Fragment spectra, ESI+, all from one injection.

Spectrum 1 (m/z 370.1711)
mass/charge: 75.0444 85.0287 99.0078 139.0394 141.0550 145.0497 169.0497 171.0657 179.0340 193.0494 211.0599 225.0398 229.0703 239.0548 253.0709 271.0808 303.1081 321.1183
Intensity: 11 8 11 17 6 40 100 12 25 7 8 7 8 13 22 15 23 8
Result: Likely formula C14H24O10 ([M+NH4]+, ion C14H28NO10+). tR 221 s.

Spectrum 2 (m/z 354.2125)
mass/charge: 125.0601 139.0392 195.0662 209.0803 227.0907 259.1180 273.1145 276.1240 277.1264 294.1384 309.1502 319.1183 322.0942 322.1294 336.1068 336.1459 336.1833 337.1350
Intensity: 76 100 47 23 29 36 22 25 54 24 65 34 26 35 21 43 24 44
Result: Low-mass fragments fit 139.0392 C7H7O3+, 125.0601 C7H9O2+. tR 227 s.

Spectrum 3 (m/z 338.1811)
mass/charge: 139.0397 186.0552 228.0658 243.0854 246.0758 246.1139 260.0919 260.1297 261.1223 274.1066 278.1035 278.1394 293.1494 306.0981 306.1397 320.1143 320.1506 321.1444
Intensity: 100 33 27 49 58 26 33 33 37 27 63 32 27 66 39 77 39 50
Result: Low-mass fragments fit 139.0397 C7H7O3+. tR 238 s.

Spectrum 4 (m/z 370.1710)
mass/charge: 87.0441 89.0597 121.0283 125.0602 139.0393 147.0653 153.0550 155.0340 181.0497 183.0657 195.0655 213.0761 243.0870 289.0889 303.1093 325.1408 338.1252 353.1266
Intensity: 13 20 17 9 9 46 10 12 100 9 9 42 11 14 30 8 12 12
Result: Fragment formulas: 181.0497 C9H9O4+, 147.0653 C6H11O4+. Likely formula C14H24O10 ([M+NH4]+, ion C14H28NO10+). tR 245 s.

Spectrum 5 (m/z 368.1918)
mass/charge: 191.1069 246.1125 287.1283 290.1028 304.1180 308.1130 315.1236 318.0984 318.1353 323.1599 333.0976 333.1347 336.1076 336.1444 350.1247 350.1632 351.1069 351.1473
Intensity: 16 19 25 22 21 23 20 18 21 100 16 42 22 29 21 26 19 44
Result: Unassigned. tR 268 s.

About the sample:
Source given for the study: environmental samples
Acquired on: Q Exactive
Extract: solid phase extraction (PPL), methanol
Material: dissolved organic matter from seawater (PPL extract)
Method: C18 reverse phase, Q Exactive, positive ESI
Data set: Lab ETNP 2017 and 2018
Keywords: DOM, marine metabolomes
Accession: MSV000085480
